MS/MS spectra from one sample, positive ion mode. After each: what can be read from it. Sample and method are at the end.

MsmsSpectrum(spectrum_id="S1", precursor_mz=256.1554, mz_values=[99.0445, 104.9996, 105.0357, 117.0931, 118.0999, 123.0836, 129.0927, 155.1084, 160.9926, 163.0741, 164.0770, 178.9933, 191.0600, 196.9951, 209.1127, 215.0199, 215.2032, 219.1947, 219.2145, 221.1857, 221.2217, 239.0667, 239.1252, 240.0731, 240.1351], intensity_values=[4, 5, 23, 10, 3, 4, 4, 6, 2, 100, 21, 4, 2, 8, 4, 15, 4, 4, 3, 2, 4, 3, 52, 4, 12], ann=["C5H7O2+", "", "", "", "", "", "C7H13O2+", "C9H15O2+", "", "C10H11O2+ (loss of C3H11NO2)", "", "", "", "", "", "", "", "", "", "", "", "", "C13H19O4+ (loss of NH3)", "", ""])
Call: Likely formula C13H18O4 ([M+NH4]+, ion C13H22NO4+). A better scan would help confirm this. Confidence 0.90. Observed at 244 s.

MsmsSpectrum(spectrum_id="S2", precursor_mz=195.1364, mz_values=[81.0666, 83.0833, 85.0661, 91.0374, 93.0714, 95.0725, 97.0602, 97.1034, 107.0859, 109.0667, 111.0786, 121.0603, 121.1023, 123.1188, 124.0972, 125.0902, 130.0841, 133.1020, 134.1060, 135.1166, 149.1315, 150.1360, 151.1090, 159.1147, 160.1162, 167.1314, 167.1537, 170.0395, 177.1243, 195.1360], intensity_values=[11, 4, 1, 4, 21, 5, 9, 3, 6, 3, 4, 3, 6, 4, 3, 2, 2, 17, 4, 8, 23, 2, 2, 12, 3, 3, 3, 3, 6, 100], ann=["", "", "C5H9O+", "", "C7H9+", "", "", "", "C8H11+ (loss of C4H8O2)", "", "C7H11O+ (loss of C5H8O)", "", "C9H13+ (loss of C3H6O2)", "", "", "", "", "C10H13+ (loss of C2H6O2)", "", "C10H15+ (loss of C2H4O2)", "C11H17+ (loss of CH2O2)", "", "", "", "", "", "", "", "", "C12H19O2+ (precursor)"])
Call: The ion is C12H19O2+. A better scan would help confirm this. Confidence 0.98. Observed at 249 s.

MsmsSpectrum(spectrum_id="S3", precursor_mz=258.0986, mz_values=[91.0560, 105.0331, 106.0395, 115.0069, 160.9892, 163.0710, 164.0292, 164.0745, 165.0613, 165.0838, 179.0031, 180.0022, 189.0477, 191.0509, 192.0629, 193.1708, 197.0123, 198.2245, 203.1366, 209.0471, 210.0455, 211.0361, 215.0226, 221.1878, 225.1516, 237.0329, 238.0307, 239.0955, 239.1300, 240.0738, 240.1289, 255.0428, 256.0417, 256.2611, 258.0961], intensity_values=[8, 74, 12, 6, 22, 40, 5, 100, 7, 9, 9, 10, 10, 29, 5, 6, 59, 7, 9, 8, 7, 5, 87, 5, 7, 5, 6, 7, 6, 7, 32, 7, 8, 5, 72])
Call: Likely calcium adduct ion: CaC10H20NO4+. Confidence 0.52. Observed at 241 s.

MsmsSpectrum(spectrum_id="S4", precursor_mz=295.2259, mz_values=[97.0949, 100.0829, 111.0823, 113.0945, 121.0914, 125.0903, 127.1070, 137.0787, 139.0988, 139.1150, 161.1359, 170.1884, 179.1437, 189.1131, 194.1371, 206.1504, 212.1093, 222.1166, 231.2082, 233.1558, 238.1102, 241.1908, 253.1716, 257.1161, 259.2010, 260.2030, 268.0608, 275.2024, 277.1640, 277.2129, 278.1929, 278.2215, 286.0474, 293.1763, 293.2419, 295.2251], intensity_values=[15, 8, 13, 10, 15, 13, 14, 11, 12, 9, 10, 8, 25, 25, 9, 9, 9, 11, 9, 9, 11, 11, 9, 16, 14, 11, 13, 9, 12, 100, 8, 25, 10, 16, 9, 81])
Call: Tentative composition C18H31O3+. Observed at 251 s.

MsmsSpectrum(spectrum_id="S5", precursor_mz=171.1014, mz_values=[85.0634, 93.0326, 93.0742, 97.0279, 97.1025, 99.0421, 101.0201, 105.0324, 107.0848, 109.0612, 111.0316, 115.0377, 119.0312, 125.0963, 135.0627, 135.0807, 153.0846, 171.1018], intensity_values=[10, 4, 7, 12, 4, 7, 9, 4, 15, 5, 7, 3, 3, 19, 8, 18, 3, 100], ann=["C5H9O+ (loss of C4H6O2)", "C6H5O+ (loss of C3H10O2)", "", "C5H5O2+ (loss of C4H10O)", "C7H13+ (loss of C2H2O3)", "", "", "C7H5O+ (loss of C2H10O2)", "C8H11+ (loss of CH2O2 + H2O)", "", "", "C5H7O3+ (loss of C4H8)", "", "C8H13O+ (loss of CH2O2)", "", "C9H11O+ (loss of 2 H2O)", "", "C9H15O3+ (precursor)"])
Call: Likely formula C9H14O3 ([M+H]+, ion C9H15O3+). Confidence 0.76. Observed at 242 s.

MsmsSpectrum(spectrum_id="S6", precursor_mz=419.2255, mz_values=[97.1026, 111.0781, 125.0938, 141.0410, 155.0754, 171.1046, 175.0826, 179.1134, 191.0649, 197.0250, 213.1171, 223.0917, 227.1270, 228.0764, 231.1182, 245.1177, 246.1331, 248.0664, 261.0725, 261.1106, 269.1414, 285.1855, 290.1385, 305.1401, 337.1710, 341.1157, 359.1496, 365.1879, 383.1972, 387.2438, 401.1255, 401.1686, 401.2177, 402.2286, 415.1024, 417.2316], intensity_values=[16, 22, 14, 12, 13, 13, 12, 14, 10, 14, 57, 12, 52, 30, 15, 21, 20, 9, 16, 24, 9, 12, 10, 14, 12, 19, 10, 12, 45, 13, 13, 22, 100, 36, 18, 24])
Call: Tentative composition C20H35O9+. A better scan would help confirm this. Observed at 248 s.

MsmsSpectrum(spectrum_id="S7", precursor_mz=315.1216, mz_values=[93.0699, 95.0503, 97.0650, 105.0340, 108.0879, 110.1033, 121.1031, 135.1179, 149.0134, 149.0593, 150.0494, 150.0663, 152.1123, 163.0966, 173.1225, 175.1087, 181.1535, 185.1259, 194.1668, 195.0896, 195.1356, 196.1440, 197.1599, 227.1890, 230.1457, 241.1267, 249.2146, 277.1637, 277.2068, 278.1690, 278.2254, 279.1901, 295.1844, 295.2252, 296.2034, 296.2339], intensity_values=[3, 2, 2, 8, 2, 2, 2, 3, 2, 100, 4, 8, 2, 2, 2, 3, 2, 2, 2, 2, 5, 2, 2, 2, 2, 2, 2, 2, 12, 2, 3, 2, 3, 12, 6, 5], ann=["", "", "", "C7H5O+", "", "", "", "", "", "C9H9O2+", "", "", "", "", "", "", "", "", "", "", "", "", "", "", "", "", "", "", "", "", "", "", "", "", "", ""])
Call: Tentative composition C18H19O5+. Confidence 0.60. Observed at 250 s.
Structure candidates for C18H18O5 [M+H]+, most likely first: Diethylene glycol dibenzoate, O=C(OCCOCCOC(=O)c1ccccc1)c1ccccc1, p=0.41; other, p=0.59

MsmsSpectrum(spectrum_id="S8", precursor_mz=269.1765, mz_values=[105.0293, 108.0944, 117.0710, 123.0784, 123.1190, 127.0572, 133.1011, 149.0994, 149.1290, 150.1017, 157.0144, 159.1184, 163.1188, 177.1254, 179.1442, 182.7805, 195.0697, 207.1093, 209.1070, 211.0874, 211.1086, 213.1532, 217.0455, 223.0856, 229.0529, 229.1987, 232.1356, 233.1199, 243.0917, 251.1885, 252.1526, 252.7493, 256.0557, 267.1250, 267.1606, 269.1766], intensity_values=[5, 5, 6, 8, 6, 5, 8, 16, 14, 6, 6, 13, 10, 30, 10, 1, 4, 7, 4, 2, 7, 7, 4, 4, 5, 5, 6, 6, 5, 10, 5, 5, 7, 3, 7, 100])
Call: Tentative composition C15H25O4+. A better scan would help confirm this. Observed at 238 s.

MsmsSpectrum(spectrum_id="S9", precursor_mz=471.1937, mz_values=[83.0830, 97.0904, 127.0076, 159.1119, 161.1907, 164.0754, 185.1168, 195.1275, 211.1217, 213.1490, 233.0761, 234.0740, 235.1225, 239.1195, 247.0875, 252.0823, 259.0948, 260.9845, 261.0228, 261.1084, 262.0777, 262.1068, 269.0901, 285.0739, 295.1307, 304.1559, 309.1898, 347.1716, 351.7089, 358.1995, 387.2129, 432.3283, 451.1617, 451.2654, 453.3389, 468.2327], intensity_values=[3, 2, 2, 2, 2, 3, 2, 3, 2, 3, 24, 9, 2, 2, 2, 2, 3, 2, 2, 100, 4, 17, 3, 2, 2, 2, 3, 2, 3, 2, 2, 2, 2, 2, 2, 2], ann=["", "", "", "", "", "", "", "", "", "", "C11H14NaO4+", "", "", "", "", "", "", "", "", "C13H18NaO4+", "", "", "", "", "", "", "", "", "", "", "", "", "", "", "", ""])
Call: Likely formula C24H32O8 ([M+Na]+, ion C24H32NaO8+). A better scan would help confirm this. Confidence 0.74. Observed at 248 s.

MsmsSpectrum(spectrum_id="S10", precursor_mz=180.0656, mz_values=[94.9992, 104.9816, 105.0329, 105.0593, 105.0865, 106.0252, 114.9902, 133.0147, 149.0061, 151.0307, 155.0345, 160.9853, 161.0894, 164.0748, 170.9728, 171.0246, 173.0326, 173.0535, 177.0139, 180.0677], intensity_values=[9, 8, 100, 3, 4, 8, 8, 8, 9, 8, 4, 9, 6, 9, 7, 7, 15, 21, 11, 7], ann=["", "", "C7H5O+ (loss of C2H5NO2)", "", "", "", "", "", "", "", "", "", "", "", "", "", "", "", "", ""])
Call: Tentative composition C9H10NO3+. Confidence 0.63. Observed at 246 s.

MsmsSpectrum(spectrum_id="S11", precursor_mz=278.1882, mz_values=[91.0562, 99.0772, 105.0642, 107.0856, 109.0959, 117.0689, 119.0885, 121.1022, 123.1144, 129.0628, 147.1150, 151.1074, 153.1110, 155.0889, 159.0815, 163.1072, 168.0895, 178.0742, 179.0818, 180.0783, 190.0508, 191.0842, 192.0922, 193.1001, 199.1426, 202.0733, 203.0885, 204.0972, 205.0948, 217.1011, 218.1107, 233.1303, 234.1350, 242.1840, 249.2191, 278.1891], intensity_values=[4, 1, 2, 1, 1, 6, 1, 1, 1, 1, 1, 1, 1, 2, 1, 1, 1, 3, 3, 1, 1, 11, 3, 1, 1, 2, 2, 2, 3, 2, 2, 16, 4, 1, 1, 100], ann=["", "", "", "C8H11+", "", "C9H9+", "", "C9H13+", "", "", "C11H15+", "", "", "", "", "", "", "", "", "", "", "C15H11+ (loss of C5H13N)", "", "C15H13+ (loss of C5H11N)", "", "", "", "", "", "", "", "C18H17+ (loss of C2H7N)", "", "", "", "C20H24N+ (precursor)"])
Call: The ion is C20H24N+. A better scan would help confirm this. Confidence 0.96. Observed at 249 s.

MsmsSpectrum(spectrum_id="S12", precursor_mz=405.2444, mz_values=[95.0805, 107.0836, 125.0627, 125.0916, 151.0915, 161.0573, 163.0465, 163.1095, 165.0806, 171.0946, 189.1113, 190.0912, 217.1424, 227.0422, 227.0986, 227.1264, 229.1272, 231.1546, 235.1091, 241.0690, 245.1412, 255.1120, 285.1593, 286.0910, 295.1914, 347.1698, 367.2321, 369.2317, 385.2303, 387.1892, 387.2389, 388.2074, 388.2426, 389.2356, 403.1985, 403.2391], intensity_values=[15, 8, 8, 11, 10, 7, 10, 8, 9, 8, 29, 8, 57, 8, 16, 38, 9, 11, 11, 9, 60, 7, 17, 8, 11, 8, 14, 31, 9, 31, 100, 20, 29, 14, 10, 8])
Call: The ion is C20H37O8+. A better scan would help confirm this. Observed at 251 s.

MsmsSpectrum(spectrum_id="S13", precursor_mz=343.1553, mz_values=[99.0843, 105.0008, 105.0329, 107.0385, 132.0984, 137.0970, 141.0459, 151.0587, 163.0741, 164.0853, 187.0776, 191.0081, 192.0449, 198.1248, 209.0948, 213.1798, 227.0292, 231.0937, 249.1864, 252.1400, 253.0692, 259.1768, 261.0515, 261.1057, 265.2613, 266.0918, 269.0533, 271.1106, 273.1802, 291.0945, 291.2063, 305.1739, 307.2290, 309.2284, 312.1387, 324.9675], intensity_values=[4, 5, 16, 4, 3, 4, 4, 3, 100, 13, 3, 3, 3, 3, 5, 3, 3, 2, 5, 4, 3, 3, 3, 3, 3, 2, 4, 3, 2, 3, 3, 2, 4, 4, 4, 3], ann=["", "", "C7H5O+", "", "", "", "", "", "C10H11O2+", "", "", "", "", "", "C15H13O+", "", "", "", "", "", "", "", "", "", "", "", "", "", "", "", "", "", "", "", "", ""])
Call: [M+H]+ of C20H22O5; best candidate, uncertain: Di(propylene glycol) dibenzoate, CC(COCC(C)OC(=O)c1ccccc1)OC(=O)c1ccccc1. Confidence 0.60. Observed at 238 s.
Structure candidates for C20H22O5 [M+H]+, most likely first: Di(propylene glycol) dibenzoate, CC(COCC(C)OC(=O)c1ccccc1)OC(=O)c1ccccc1, p=0.60; 2-(2-benzoyloxypropoxy)propyl benzoate, CC(COC(=O)c1ccccc1)OCC(C)OC(=O)c1ccccc1, p=0.04; other, p=0.36

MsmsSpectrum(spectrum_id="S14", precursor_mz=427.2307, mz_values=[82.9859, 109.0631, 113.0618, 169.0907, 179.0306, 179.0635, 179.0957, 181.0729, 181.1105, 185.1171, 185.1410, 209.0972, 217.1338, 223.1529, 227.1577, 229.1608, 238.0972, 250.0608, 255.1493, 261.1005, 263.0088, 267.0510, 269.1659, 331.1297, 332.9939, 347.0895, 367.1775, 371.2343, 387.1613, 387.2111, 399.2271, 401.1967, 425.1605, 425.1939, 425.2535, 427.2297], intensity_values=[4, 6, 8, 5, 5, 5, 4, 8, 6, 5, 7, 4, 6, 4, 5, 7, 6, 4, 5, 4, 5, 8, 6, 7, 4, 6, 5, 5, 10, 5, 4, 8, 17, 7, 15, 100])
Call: The ion is C20H36NaO8+. This ion alone may not settle the call. Observed at 251 s.

MsmsSpectrum(spectrum_id="S15", precursor_mz=213.1472, mz_values=[79.0439, 83.0452, 91.0549, 93.0713, 95.0890, 97.0702, 99.0702, 105.0416, 107.0838, 110.1056, 111.0812, 121.0990, 133.0905, 135.0798, 139.0686, 149.0576, 149.0849, 149.1336, 149.1903, 150.0546, 151.1069, 159.1153, 160.1128, 167.0144, 167.1312, 175.0765, 177.1296, 195.0154, 195.1371, 196.0938, 196.1453, 206.9434, 213.1501], intensity_values=[7, 7, 13, 5, 7, 9, 7, 11, 6, 9, 6, 5, 11, 8, 8, 6, 9, 40, 9, 5, 5, 23, 7, 5, 17, 7, 34, 7, 100, 5, 11, 4, 45], ann=["", "", "C7H7+", "C7H9+", "", "", "", "", "C8H11+", "", "C7H11O+", "", "", "C9H11O+ (loss of C3H10O2)", "", "", "", "C11H17+ (loss of CH2O2 + H2O)", "", "", "", "C12H15+ (loss of 3 H2O)", "", "", "", "", "", "", "C12H19O2+ (loss of H2O)", "", "", "", "C12H21O3+ (precursor)"])
Call: Likely formula C12H20O3 ([M+H]+, ion C12H21O3+). Confidence 0.84. Observed at 249 s.

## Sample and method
Source given for the study: environmental samples
Instrument: maXis
Material: soil swab near human cadaver
Method: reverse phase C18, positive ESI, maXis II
Setting: temperate forest facility
Treatment: cadaver decomposition
Data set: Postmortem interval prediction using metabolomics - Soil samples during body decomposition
